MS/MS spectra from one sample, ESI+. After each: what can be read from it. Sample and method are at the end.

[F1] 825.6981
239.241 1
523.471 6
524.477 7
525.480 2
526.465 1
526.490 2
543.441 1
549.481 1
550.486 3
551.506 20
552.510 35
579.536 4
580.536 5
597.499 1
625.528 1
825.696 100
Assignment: Assigned ions: 579.536 C37H71O4+, 551.506 C35H67O4+, 523.471 C33H63O4+. Ion C53H93O6+, likely [M+H]+ of C53H92O6; structure open. Observed at 713 s.

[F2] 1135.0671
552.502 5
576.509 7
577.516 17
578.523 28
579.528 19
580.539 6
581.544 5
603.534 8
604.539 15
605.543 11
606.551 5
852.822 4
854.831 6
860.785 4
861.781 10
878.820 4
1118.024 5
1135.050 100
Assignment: Fragment formulas: 854.831 C57H108NO3+, 852.822 C57H106NO3+. Tentative composition C75H140NO5+. Observed at 686 s.

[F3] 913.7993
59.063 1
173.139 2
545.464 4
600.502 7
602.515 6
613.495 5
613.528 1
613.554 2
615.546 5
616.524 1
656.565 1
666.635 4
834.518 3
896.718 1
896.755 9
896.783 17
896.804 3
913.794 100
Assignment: Tentative composition C57H105N2O6+. This ion alone may not settle the call. Observed at 672 s.

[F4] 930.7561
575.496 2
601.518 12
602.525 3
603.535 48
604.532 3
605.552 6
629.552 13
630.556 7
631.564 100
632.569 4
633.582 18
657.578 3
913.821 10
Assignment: Tentative composition C60H100NO6+. Observed at 837 s.

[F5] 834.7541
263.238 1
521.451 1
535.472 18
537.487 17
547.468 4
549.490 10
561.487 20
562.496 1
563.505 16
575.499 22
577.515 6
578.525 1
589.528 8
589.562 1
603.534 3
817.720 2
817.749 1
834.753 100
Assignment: Peaks explained: 561.487 C36H65O4+, 535.472 C34H63O4+. Ion formula C52H100NO6+; adduct and structure open. Class: Glycerolipids. Observed at 716 s.

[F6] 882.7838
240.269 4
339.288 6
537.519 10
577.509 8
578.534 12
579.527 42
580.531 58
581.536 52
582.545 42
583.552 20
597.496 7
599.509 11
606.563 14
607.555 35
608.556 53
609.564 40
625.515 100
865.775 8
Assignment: Tentative composition C55H105NNaO5+. This ion alone may not settle the call. Observed at 645 s.

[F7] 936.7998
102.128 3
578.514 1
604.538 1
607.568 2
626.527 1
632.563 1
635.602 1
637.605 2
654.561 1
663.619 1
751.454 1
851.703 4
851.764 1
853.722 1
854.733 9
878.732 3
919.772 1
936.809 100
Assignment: Main product ions: 878.732 C56H96NO6+, 632.563 C40H74NO4+, 607.568 C39H75O4+. Tentative composition C60H106NO6+. Observed at 849 s.

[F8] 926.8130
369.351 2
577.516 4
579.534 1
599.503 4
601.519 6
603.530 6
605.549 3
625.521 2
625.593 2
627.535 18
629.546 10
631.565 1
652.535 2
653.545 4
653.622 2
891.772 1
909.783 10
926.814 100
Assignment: Assigned ions: 627.535 C41H71O4+, 605.549 C39H73O4+, 601.519 C39H69O4+, 599.503 C39H67O4+. Ion formula C59H108NO6+; adduct and structure open. Observed at 717 s.

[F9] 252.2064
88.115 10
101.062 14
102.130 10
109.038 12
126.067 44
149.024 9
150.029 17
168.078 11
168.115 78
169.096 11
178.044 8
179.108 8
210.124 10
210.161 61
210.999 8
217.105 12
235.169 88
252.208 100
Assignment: Precursor loses C3H6 to 210.161. Candidate ion formulas, none certain: C14H26N3O+ (score 0.15, explains 39%). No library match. Observed at 841 s.

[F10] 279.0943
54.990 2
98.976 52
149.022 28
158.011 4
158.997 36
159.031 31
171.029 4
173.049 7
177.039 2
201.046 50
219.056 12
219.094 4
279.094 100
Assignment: Ion formula C18H16OP+; adduct and structure open. Some main peaks are unassigned, so the spectrum may be mixed. Observed at 721 s.

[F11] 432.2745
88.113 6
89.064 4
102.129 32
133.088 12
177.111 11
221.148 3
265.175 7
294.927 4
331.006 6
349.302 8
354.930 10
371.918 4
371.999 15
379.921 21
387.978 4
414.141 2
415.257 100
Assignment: By mass alone: 102.129 C6H16N+, 88.113 C5H14N+. No confident formula. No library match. Observed at 1028 s.

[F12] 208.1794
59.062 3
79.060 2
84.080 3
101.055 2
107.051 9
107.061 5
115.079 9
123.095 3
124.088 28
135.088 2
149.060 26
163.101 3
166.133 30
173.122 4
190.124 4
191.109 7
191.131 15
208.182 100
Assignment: Precursor loses C3H6 to 166.133. Tentative composition C12H22N3+. The call may need more than this one scan. Observed at 1075 s.

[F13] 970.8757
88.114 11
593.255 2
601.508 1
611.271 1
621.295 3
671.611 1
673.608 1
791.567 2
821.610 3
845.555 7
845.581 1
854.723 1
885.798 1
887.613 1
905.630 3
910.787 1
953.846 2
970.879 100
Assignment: Tentative composition C62H116NO6+. Observed at 1021 s.

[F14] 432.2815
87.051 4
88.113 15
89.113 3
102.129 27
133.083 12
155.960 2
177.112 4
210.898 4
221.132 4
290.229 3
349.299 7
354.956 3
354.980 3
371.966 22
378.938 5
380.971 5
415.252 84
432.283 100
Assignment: By mass alone: 102.129 C6H16N+, 88.113 C5H14N+. No confident formula. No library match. Observed at 830 s.

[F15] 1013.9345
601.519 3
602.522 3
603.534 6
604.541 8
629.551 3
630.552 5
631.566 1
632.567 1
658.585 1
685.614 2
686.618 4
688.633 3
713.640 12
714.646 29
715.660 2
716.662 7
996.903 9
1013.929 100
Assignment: Tentative composition C65H122NO6+. The selected precursor is its M+1 isotope peak. Observed at 671 s.

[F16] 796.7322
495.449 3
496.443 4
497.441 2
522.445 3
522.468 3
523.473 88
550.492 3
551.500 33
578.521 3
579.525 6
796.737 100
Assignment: Ion C49H98NO6+, likely [M+NH4]+ of C49H94O6; structure open. This scan alone may not settle the call. Observed at 700 s.

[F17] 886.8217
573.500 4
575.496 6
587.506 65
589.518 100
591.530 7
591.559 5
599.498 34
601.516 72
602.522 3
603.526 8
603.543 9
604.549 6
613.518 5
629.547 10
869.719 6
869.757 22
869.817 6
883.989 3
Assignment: Tentative composition C57H108NO5+. Observed at 696 s.

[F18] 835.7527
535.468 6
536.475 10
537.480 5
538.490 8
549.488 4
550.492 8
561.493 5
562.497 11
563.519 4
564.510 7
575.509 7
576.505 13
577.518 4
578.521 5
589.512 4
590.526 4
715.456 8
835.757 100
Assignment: No confident formula. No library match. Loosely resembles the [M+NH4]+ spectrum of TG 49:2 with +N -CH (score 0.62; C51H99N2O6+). Observed at 1007 s.

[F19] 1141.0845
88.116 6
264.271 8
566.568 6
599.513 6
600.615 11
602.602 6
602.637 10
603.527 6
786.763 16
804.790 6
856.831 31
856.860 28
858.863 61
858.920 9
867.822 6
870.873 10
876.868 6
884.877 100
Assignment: Fragment formulas: 884.877 C59H114NO3+, 867.822 C58H107O4+, 858.863 C57H112NO3+, 856.831 C53H110NO6+, 264.271 C18H34N+. Tentative composition C74H142NO6+. Class: Glycerolipids. Observed at 735 s.

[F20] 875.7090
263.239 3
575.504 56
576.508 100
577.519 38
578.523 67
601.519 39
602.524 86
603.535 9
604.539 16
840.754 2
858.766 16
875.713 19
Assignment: Tentative composition C55H96NaO6+. The call may need more than this one scan. Observed at 967 s.

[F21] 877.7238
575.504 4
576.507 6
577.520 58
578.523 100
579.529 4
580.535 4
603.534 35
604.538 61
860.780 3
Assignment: Tentative composition C55H98NaO6+. Observed at 696 s.

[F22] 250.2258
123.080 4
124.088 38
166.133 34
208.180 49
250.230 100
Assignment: Precursor loses C3H6 to 208.180. Assigned ions: 208.180 C12H22N3+, 166.133 C9H16N3+, 124.088 C6H10N3+. Ion C15H28N3+, likely [M+H]+ of C15H27N3; structure open. Observed at 659 s.

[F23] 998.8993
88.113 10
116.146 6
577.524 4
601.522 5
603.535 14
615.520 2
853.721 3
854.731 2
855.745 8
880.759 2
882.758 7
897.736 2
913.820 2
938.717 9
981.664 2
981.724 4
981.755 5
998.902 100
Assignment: By mass alone: 88.113 C5H14N+. No confident formula. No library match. Observed at 850 s.

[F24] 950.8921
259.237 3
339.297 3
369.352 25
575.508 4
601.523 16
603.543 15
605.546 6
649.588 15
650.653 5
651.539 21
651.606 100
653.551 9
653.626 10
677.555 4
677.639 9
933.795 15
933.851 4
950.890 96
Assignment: Assigned ions: 653.626 C45H81O2+, 653.551 C43H73O4+, 651.606 C45H79O2+, 601.523 C39H69O4+, 575.508 C37H67O4+, 369.352 C27H45+. Tentative composition C63H116NO4+. Observed at 701 s.
Chance of each structure for C63H112O4 [M+NH4]+: CCCCCCCCC=CCCCCCCCC(=O)OC(CCCCCC)CCCCCCCCCCC(=O)OC1CCC2(C)C(=CCC3C2CCC2(C)C(C(C)CCCC(C)C)CCC32)C1 (in silico), p=0.11; something else, p=0.89

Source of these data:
Sample origin: Homo sapiens
Method: positive ion mode
Treatment: vehicle control (untreated)
Material: white adipose tissue
Data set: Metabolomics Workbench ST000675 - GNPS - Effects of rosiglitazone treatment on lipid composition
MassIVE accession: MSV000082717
